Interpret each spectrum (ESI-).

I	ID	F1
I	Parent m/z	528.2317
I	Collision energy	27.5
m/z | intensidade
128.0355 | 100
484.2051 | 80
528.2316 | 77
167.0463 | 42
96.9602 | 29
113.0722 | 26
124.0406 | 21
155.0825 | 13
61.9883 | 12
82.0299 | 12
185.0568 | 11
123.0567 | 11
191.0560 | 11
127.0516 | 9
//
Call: Low-mass fragments fit 167.0463 C7H7N2O3-, 155.0825 C7H11N2O2-, 128.0355 C5H6NO3-, 127.0516 C5H7N2O2-, 124.0406 C6H6NO2-, 123.0567 C6H7N2O-, 113.0722 C5H9N2O-, 82.0299 C4H4NO-. Formula candidates: C22H34N5O10- (87% of fragment height). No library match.

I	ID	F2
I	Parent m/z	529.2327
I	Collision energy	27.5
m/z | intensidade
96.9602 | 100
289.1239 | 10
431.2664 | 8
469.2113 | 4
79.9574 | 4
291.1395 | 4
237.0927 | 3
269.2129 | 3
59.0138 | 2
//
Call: Ion formula probably C22H41O12S-. Estimated probability 0.56.
Annotated peaks: m/z 431.2664 C22H39O8- (H2O4S lost); m/z 289.1239 C20H17O2-; m/z 96.9602 HO4S-

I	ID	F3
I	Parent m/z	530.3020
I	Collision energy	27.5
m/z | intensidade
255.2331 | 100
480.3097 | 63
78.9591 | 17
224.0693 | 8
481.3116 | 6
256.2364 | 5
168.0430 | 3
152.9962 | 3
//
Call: Probably LPC 16:0, C24H50NO7P, as [M+Cl]-. Estimated probability 0.85.
Annotated peaks: m/z 255.2331 C16H31O2-

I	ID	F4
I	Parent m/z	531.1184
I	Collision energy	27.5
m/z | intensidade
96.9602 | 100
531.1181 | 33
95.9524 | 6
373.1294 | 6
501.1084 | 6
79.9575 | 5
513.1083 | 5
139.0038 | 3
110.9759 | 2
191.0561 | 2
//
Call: Ion formula probably C22H27O13S-. Estimated probability 0.63.
Annotated peaks: m/z 531.1181 C22H27O13S- precursor; m/z 513.1083 C22H25O12S- (H2O lost); m/z 501.1084 C21H25O12S- (CH2O lost); m/z 373.1294 C20H21O7-; m/z 96.9602 HO4S-

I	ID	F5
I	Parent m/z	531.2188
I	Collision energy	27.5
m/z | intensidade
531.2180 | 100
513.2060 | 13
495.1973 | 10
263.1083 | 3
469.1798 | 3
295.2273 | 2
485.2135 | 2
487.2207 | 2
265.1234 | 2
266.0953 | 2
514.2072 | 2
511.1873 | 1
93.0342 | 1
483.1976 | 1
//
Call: Ion formula probably C35H31O5-.

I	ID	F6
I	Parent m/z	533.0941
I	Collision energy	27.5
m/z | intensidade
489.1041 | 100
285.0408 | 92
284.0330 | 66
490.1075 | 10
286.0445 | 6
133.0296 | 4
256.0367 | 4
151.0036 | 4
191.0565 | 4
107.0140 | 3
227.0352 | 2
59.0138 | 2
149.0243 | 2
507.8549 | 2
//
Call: Tentatively UNII-Y21Y84KXUM, O=C(O)CC(=O)OCC1OC(Oc2c(-c3ccc(O)cc3)oc3cc(O)cc(O)c3c2=O)C(O)C(O)C1O or a related isomer (C24H22O14, [M-H]-). Class: Flavonoids. Estimated probability 0.51.
Candidates for C24H22O14 [M-H]-, with the chance of each: UNII-Y21Y84KXUM, O=C(O)CC(=O)OCC1OC(Oc2c(-c3ccc(O)cc3)oc3cc(O)cc(O)c3c2=O)C(O)C(O)C1O 0.35; O=C(O)CC(=O)OC1C(CO)OC(Oc2c(-c3ccc(O)cc3)oc3cc(O)cc(O)c3c2=O)C(O)C1O 0.08; O=C(O)CC(=O)OC1C(O)C(CO)OC(Oc2c(-c3ccc(O)cc3)oc3cc(O)cc(O)c3c2=O)C1O 0.07; something else 0.50
Annotated peaks: m/z 489.1041 C23H21O12- (CO2 lost); m/z 285.0408 C15H9O6-; m/z 284.0330 C15H8O6-•; m/z 191.0565 C7H11O6-; m/z 133.0296 C8H5O2-

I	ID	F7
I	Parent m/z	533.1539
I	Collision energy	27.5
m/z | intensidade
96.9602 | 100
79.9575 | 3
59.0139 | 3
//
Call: Formula candidates: C24H29N4O6S2- (94% of fragment height); C19H33O15S- (94% of fragment height). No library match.

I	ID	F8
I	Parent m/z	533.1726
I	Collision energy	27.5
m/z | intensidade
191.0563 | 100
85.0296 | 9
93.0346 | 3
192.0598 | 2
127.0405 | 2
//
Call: Ion formula probably C19H33O17-. Estimated probability 0.82.
Annotated peaks: m/z 191.0563 C7H11O6-; m/z 85.0296 C4H5O2-

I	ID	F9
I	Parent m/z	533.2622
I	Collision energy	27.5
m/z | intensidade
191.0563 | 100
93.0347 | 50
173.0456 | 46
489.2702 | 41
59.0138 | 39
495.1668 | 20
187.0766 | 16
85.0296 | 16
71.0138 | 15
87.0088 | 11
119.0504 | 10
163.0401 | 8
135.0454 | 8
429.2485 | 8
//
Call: Low-mass fragments fit 93.0347 C6H5O-, 87.0088 C3H3O3-, 85.0296 C4H5O2-, 71.0138 C3H3O2-, 59.0138 C2H3O2-. Possible markers: 93.0347 (phenolate). Formula candidates: C25H41O12- (91% of fragment height); C26H37N4O8- (87% of fragment height). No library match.

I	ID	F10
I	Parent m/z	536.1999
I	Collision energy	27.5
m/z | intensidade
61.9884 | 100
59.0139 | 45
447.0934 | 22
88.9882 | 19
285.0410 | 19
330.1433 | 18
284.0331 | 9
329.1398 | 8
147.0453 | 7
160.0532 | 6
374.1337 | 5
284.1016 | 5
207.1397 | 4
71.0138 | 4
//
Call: Low-mass fragments fit 59.0139 C2H3O2-. No confident formula. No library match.

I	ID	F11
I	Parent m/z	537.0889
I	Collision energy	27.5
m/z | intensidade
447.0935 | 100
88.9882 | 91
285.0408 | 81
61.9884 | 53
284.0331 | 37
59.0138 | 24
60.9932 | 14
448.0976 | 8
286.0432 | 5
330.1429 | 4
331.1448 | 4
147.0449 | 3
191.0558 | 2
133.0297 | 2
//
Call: Ion formula probably C23H21O15-. Estimated probability 0.83.
Annotated peaks: m/z 447.0935 C21H19O11- (C2H2O4 lost); m/z 285.0408 C15H9O6-; m/z 284.0331 C15H8O6-•; m/z 88.9882 C2HO4-; m/z 60.9932 CHO3-; m/z 59.0138 C2H3O2-

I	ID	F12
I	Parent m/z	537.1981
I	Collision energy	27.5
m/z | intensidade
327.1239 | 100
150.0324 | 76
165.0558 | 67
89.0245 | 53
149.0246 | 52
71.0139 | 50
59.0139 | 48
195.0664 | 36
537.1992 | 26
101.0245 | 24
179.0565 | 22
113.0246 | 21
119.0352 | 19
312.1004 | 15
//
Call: Tentatively COc1cc(C(O)C(COC2OC(CO)C(O)C(O)C2O)Oc2ccc(C=CCO)cc2OC)ccc1O or a related isomer (C26H34O12, [M-H]-). Estimated probability 0.51.
Annotated peaks: m/z 537.1992 C26H33O12- precursor; m/z 327.1239 C19H19O5-; m/z 312.1004 C18H16O5-•; m/z 195.0664 C10H11O4-; m/z 179.0565 C6H11O6-; m/z 165.0558 C9H9O3-; m/z 150.0324 C8H6O3-•; m/z 149.0246 C8H5O3-; m/z 119.0352 C4H7O4-; m/z 113.0246 C5H5O3-; m/z 101.0245 C4H5O3-; m/z 89.0245 C3H5O3-; m/z 71.0139 C3H3O2-; m/z 59.0139 C2H3O2-

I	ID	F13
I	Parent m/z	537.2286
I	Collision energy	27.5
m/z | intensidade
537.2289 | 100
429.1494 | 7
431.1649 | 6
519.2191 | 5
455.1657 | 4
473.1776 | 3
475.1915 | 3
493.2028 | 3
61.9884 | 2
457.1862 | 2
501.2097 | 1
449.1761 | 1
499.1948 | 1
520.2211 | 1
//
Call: Losses from the precursor: H2O to 519.2191. No confident formula. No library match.

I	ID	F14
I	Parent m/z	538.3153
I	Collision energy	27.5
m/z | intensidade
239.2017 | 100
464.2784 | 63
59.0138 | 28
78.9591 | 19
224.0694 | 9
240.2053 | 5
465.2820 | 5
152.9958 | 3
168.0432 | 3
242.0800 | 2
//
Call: The ion is C25H49NO9P-. Estimated probability 0.94.
Annotated peaks: m/z 464.2784 C22H43NO7P- (C3H6O2 lost); m/z 239.2017 C15H27O2-; m/z 224.0694 C7H15NO5P-; m/z 78.9591 O3P-; m/z 59.0138 C2H3O2-

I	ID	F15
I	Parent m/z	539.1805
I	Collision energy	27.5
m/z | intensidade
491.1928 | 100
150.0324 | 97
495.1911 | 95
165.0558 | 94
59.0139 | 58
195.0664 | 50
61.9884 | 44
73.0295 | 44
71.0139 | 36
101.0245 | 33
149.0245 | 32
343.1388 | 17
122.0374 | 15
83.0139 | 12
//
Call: Losses from the precursor: CO2 to 495.1911. Low-mass fragments fit 149.0245 C8H5O3-, 101.0245 C4H5O3-, 83.0139 C4H3O2-, 73.0295 C3H5O2-, 71.0139 C3H3O2-, 59.0139 C2H3O2-. No confident formula. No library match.

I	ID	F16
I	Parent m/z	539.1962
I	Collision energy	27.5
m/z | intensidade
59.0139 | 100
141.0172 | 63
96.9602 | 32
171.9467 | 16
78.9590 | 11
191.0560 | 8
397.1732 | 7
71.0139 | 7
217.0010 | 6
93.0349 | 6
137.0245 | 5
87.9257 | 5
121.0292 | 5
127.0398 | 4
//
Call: Low-mass fragments fit 137.0245 C7H5O3-, 93.0349 C6H5O-, 71.0139 C3H3O2-, 59.0139 C2H3O2-. No confident formula. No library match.

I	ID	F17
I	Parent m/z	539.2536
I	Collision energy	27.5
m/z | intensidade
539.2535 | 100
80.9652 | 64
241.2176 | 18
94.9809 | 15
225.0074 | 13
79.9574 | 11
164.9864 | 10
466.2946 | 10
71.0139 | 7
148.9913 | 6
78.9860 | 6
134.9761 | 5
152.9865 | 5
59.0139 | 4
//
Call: Likely formula C24H44O11S ([M-H]-, ion C24H43O11S-). Class: Glycerolipids. Estimated probability 0.91.
Annotated peaks: m/z 539.2535 C24H43O11S- precursor; m/z 241.2176 C15H29O2-; m/z 225.0074 C6H9O7S-; m/z 164.9864 C4H5O5S-; m/z 152.9865 C3H5O5S-; m/z 148.9913 C4H5O4S-; m/z 134.9761 C3H3O4S-; m/z 94.9809 CH3O3S-; m/z 80.9652 HO3S-; m/z 78.9860 CH3O2S-; m/z 71.0139 C3H3O2-; m/z 59.0139 C2H3O2-

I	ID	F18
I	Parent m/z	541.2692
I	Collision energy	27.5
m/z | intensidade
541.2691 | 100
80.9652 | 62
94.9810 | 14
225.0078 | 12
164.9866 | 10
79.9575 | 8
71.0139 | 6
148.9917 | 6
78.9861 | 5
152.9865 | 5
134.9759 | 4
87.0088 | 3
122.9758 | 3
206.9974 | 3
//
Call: Tentatively the lipid SQMG 15:0 (C24H46O11S, [M-H]-). Estimated probability 0.52.
Annotated peaks: m/z 541.2691 C24H45O11S- precursor; m/z 225.0078 C6H9O7S-; m/z 206.9974 C6H7O6S-; m/z 164.9866 C4H5O5S-; m/z 152.9865 C3H5O5S-; m/z 148.9917 C4H5O4S-; m/z 134.9759 C3H3O4S-; m/z 122.9758 C2H3O4S-; m/z 94.9810 CH3O3S-; m/z 87.0088 C3H3O3-; m/z 80.9652 HO3S-; m/z 78.9861 CH3O2S-; m/z 71.0139 C3H3O2-

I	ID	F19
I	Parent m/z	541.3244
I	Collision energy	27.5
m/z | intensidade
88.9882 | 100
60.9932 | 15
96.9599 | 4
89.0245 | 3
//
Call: Formula candidates: C26H53O7S2- (95% of fragment height); C28H50N2O4PS- (95% of fragment height); C26H45N4O8- (86% of fragment height). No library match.

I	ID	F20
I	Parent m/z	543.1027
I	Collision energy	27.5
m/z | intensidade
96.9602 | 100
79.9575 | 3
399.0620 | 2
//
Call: Reads as inorganic or metal-containing ion. Estimated probability 0.80.

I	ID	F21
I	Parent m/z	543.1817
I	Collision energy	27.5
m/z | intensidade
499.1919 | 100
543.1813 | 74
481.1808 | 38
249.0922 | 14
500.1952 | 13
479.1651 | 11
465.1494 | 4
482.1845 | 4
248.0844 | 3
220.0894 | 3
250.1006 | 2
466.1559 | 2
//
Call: Losses from the precursor: CO2 to 499.1919. Formula candidates: C27H31N2O8S- (86% of fragment height). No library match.

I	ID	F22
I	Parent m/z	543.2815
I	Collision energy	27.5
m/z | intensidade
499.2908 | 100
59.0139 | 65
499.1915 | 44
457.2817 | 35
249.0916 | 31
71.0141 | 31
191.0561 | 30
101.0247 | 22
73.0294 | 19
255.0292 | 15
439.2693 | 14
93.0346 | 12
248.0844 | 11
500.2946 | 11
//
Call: Likely formula C27H44O11 ([M-H]-, ion C27H43O11-). Estimated probability 0.94.
Annotated peaks: m/z 457.2817 C24H41O8- (C3H2O3 lost); m/z 248.0844 C17H12O2-•; m/z 191.0561 C7H11O6-; m/z 101.0247 C4H5O3-; m/z 93.0346 C6H5O-; m/z 73.0294 C3H5O2-; m/z 71.0141 C3H3O2-; m/z 59.0139 C2H3O2-

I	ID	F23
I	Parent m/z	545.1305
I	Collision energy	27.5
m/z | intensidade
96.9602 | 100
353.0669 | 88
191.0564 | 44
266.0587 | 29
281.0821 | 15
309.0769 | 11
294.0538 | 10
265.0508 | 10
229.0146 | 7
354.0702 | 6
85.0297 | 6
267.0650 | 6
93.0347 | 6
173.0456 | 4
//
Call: The ion is C26H25O13-. Estimated probability 1.00.
Annotated peaks: m/z 353.0669 C19H13O7-; m/z 309.0769 C18H13O5-; m/z 294.0538 C17H10O5-•; m/z 281.0821 C17H13O4-; m/z 266.0587 C16H10O4-•; m/z 265.0508 C16H9O4-; m/z 191.0564 C7H11O6-; m/z 93.0347 C6H5O-; m/z 85.0297 C4H5O2-

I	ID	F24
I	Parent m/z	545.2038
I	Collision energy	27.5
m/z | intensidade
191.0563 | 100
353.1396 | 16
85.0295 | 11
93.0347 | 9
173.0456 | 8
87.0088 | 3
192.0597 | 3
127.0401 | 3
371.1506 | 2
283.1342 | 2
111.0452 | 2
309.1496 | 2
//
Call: Formula candidates: C28H33O11- (93% of fragment height). Assuming C28H33O11-: main product ions: 353.1396 C21H21O5-, 191.0563 C7H11O6-, 173.0456 C7H9O5-, 93.0347 C6H5O-, 85.0295 C4H5O2-. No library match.

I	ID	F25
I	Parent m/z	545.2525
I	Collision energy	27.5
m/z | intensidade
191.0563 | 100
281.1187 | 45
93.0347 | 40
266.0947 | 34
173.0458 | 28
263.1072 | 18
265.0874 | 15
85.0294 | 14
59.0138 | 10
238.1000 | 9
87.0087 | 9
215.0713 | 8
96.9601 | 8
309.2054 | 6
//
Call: Low-mass fragments fit 173.0458 C7H9O5-, 93.0347 C6H5O-, 87.0087 C3H3O3-, 85.0294 C4H5O2-, 59.0138 C2H3O2-. Possible markers: 93.0347 (phenolate). No confident formula. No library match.

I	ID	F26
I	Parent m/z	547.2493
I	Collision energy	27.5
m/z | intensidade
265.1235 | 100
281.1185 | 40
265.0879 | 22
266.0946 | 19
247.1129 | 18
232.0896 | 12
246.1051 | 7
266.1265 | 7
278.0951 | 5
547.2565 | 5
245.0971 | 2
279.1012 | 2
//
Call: Ion formula probably C36H35O5-. Estimated probability 0.62.
Annotated peaks: m/z 547.2565 C36H35O5- precursor; m/z 281.1185 C18H17O3-; m/z 266.0946 C17H14O3-•; m/z 265.1235 C18H17O2-; m/z 265.0879 C17H13O3-; m/z 247.1129 C18H15O-; m/z 232.0896 C17H12O-•

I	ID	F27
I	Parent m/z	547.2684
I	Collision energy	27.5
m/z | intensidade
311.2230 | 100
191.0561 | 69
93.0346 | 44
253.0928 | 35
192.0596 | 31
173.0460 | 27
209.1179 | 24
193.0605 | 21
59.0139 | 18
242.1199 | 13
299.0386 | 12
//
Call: Low-mass fragments fit 173.0460 C7H9O5-, 93.0346 C6H5O-, 59.0139 C2H3O2-. Possible markers: 93.0346 (phenolate). No confident formula. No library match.

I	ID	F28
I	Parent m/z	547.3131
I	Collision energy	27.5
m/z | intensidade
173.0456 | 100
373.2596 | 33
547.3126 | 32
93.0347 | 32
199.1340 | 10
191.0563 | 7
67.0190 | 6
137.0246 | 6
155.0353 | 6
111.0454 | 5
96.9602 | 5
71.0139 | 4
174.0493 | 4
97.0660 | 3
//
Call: Low-mass fragments fit 155.0353 C7H7O4-, 111.0454 C6H7O2-, 93.0347 C6H5O-, 67.0190 C4H3O-. Possible markers: 93.0347 (phenolate). No confident formula. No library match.

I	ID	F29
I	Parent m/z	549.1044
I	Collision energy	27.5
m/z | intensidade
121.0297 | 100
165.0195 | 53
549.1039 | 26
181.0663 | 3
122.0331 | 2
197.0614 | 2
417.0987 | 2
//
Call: Tentatively O=C(O)c1ccc(C(=O)OCCOC(=O)c2ccc(C(=O)OCCOC(=O)c3ccc(C(=O)O)cc3)cc2)cc1 or a related isomer (C28H22O12, [M-H]-). Estimated probability 0.50.
Candidates for C28H22O12 [M-H]-, with the chance of each: O=C(O)c1ccc(C(=O)OCCOC(=O)c2ccc(C(=O)OCCOC(=O)c3ccc(C(=O)O)cc3)cc2)cc1 0.38; something else 0.62
Annotated peaks: m/z 549.1039 C28H21O12- precursor; m/z 165.0195 C8H5O4-; m/z 121.0297 C7H5O2-

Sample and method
Source given for the study: Juncus setchuensis
MS platform: Q Exactive
Title: Reference metabolome of Juncus setchuensis, several tissues, redundant spectra removed
